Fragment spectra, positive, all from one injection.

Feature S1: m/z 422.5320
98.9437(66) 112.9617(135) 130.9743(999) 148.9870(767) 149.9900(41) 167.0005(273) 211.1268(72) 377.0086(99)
Likely inorganic or metal-containing ion. RT = 0.0 min

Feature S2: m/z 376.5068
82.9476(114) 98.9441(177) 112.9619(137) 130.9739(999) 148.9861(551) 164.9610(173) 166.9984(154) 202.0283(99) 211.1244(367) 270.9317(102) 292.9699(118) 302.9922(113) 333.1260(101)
Likely inorganic or metal-containing ion. This scan alone may not settle the call. RT = 0.1 min

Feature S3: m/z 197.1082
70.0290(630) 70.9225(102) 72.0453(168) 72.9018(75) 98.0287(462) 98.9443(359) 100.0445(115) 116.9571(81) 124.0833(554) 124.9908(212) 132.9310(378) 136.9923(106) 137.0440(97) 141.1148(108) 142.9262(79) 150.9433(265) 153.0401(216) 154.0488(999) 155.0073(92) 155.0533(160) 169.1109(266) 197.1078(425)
Not annotated. RT = 0.2 min

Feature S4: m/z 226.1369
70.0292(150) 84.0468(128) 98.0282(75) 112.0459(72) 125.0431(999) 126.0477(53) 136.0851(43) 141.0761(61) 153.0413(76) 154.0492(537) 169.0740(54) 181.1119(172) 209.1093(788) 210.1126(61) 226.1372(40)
Precursor loses NH3 to 209.1093. RT = 0.3 min

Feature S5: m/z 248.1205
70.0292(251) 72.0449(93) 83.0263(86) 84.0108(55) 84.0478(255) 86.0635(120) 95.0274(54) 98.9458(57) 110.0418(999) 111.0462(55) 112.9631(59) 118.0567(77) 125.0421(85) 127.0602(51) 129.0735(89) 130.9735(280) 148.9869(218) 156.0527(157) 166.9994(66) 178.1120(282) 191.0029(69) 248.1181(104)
No annotation. RT = 0.3 min

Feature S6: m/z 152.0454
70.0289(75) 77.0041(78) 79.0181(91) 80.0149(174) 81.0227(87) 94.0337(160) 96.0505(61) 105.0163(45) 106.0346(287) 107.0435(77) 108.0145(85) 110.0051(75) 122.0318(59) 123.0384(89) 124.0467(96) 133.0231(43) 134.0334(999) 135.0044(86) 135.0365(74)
Best ion formula, uncertain: C6H6N3O2+. This scan alone may not settle the call. RT = 0.4 min

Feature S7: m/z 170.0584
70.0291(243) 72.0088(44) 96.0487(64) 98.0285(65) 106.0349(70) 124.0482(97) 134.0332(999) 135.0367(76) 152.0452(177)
Fragments with one fitting formula: 70.0291 C3H4NO+. RT = 0.4 min

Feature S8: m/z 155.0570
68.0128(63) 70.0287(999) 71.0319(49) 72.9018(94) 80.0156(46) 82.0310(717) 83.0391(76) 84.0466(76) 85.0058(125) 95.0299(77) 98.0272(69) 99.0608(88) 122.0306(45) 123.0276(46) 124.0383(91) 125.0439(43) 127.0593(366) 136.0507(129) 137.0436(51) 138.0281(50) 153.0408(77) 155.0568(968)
Fragments with one fitting formula: 70.0287 C3H4NO+, 68.0128 C3H2NO+. RT = 0.4 min

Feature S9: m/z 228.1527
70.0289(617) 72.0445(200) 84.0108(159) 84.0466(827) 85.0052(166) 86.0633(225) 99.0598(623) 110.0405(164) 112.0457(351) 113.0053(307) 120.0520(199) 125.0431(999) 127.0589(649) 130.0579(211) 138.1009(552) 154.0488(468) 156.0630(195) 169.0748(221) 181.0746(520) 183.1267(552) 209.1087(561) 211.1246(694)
Precursor loses NH3 to 211.1246. RT = 0.5 min

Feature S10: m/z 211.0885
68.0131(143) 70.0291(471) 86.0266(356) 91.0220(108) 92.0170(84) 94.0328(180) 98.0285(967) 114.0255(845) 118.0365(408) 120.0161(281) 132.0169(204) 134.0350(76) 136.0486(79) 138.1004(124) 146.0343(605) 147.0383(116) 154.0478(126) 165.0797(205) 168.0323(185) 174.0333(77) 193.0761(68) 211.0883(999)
Fragments with one fitting formula: 70.0291 C3H4NO+, 68.0131 C3H2NO+. RT = 0.5 min

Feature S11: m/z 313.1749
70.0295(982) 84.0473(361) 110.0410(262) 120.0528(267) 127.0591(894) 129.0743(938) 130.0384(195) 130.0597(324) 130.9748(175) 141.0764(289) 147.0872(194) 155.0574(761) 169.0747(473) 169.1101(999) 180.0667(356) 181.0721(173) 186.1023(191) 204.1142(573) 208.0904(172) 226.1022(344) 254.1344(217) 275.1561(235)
Unassigned. RT = 0.6 min

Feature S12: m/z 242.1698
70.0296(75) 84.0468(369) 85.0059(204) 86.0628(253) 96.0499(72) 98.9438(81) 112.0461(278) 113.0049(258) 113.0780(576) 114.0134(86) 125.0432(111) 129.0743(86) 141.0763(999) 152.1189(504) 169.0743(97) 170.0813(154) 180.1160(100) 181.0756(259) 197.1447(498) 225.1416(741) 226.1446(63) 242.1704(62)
Precursor loses NH3 to 225.1416. RT = 0.6 min

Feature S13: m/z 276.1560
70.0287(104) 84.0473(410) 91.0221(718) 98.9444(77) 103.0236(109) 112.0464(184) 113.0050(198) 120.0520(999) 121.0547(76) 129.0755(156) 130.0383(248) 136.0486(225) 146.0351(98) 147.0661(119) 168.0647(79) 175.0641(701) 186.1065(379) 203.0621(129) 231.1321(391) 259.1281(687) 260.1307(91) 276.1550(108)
Precursor loses NH3 to 259.1281. Fragments with one fitting formula: 147.0661 C7H7N4+, 70.0287 C3H4NO+. RT = 0.6 min

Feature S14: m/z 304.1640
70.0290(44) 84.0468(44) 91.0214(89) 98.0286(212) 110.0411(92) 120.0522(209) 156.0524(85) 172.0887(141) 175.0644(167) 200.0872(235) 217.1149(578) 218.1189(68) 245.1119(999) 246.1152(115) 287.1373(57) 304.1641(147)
Probably not a sample metabolite as such: magnesium adduct ion, MgC14H29O3Cl+. RT = 0.9 min

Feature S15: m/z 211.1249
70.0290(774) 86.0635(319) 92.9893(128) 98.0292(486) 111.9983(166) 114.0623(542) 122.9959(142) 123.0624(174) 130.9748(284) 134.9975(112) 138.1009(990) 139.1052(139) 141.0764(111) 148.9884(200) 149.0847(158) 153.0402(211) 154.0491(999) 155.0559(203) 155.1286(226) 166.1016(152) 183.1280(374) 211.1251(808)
No confident match or formula. RT = 1.0 min

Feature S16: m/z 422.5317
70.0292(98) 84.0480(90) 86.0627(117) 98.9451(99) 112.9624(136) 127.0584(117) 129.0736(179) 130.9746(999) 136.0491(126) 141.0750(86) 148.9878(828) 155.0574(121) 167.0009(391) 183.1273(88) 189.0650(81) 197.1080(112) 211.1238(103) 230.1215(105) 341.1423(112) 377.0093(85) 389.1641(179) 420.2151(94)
Likely inorganic or metal-containing ion. RT = 1.2 min

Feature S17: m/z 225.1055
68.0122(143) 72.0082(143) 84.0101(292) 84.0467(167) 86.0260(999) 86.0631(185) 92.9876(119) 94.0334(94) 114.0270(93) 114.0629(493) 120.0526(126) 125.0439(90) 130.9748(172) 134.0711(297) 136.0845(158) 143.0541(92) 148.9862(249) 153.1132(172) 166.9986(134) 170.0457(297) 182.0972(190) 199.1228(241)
Fragments with one fitting formula: 153.1132 C7H13N4+. RT = 1.2 min

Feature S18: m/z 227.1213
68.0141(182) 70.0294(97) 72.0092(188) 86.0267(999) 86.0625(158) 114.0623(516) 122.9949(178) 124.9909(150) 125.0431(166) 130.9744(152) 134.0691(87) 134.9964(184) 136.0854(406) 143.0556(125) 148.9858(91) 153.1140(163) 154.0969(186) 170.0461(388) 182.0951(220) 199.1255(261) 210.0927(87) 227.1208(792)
Possibly a dimer of the ion at 114.0623. Precursor loses CO to 199.1255. RT = 1.3 min

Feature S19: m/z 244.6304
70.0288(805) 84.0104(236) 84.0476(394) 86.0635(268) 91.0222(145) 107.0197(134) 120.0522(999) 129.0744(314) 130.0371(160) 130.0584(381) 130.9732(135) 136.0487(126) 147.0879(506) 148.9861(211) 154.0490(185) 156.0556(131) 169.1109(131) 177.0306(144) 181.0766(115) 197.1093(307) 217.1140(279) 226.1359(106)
No annotation. RT = 1.3 min

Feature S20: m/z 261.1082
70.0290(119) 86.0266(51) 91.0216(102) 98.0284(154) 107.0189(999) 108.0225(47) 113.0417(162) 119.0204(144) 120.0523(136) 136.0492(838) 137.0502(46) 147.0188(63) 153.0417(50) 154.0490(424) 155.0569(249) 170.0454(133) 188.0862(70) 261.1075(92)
Precursor loses C3H9NO2 to 170.0454. Fragments with one fitting formula: 70.0290 C3H4NO+. RT = 1.5 min

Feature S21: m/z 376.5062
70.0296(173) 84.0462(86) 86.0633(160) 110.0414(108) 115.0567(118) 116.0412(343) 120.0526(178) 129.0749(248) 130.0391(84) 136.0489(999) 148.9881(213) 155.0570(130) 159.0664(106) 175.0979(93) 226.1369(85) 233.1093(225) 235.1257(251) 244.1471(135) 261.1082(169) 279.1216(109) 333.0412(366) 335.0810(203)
Likely inorganic or metal-containing ion. This scan alone may not settle the call. RT = 1.5 min

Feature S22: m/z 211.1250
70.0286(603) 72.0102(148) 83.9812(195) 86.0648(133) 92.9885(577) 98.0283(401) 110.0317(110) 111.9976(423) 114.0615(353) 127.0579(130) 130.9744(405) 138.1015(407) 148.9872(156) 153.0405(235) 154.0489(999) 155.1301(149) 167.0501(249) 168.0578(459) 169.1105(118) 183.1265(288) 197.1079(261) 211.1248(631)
Unassigned. RT = 1.7 min

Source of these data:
Species named by the depositors: Skin microbe isolates
Acquired on: impact HD
Preparation in this study: Cultures in TSB extracted by SPE Oasis HLB 96-well plate, eluted with 100% MeOH, resuspended in 80% MeOH with 1 uM amitriptyline. UPLC Kinetex C18 column, Bruker Maxis Impact Q-TOF, ESI positive mode.
Study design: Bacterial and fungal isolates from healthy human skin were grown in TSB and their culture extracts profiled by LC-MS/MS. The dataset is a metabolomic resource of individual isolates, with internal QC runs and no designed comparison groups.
Setting: human skin isolate
Material: culture extract of skin isolate
Extract: SPE HLB, 100% MeOH elution
Medium: TSB
Title: Human Skin Microbiome Isolates
Tags: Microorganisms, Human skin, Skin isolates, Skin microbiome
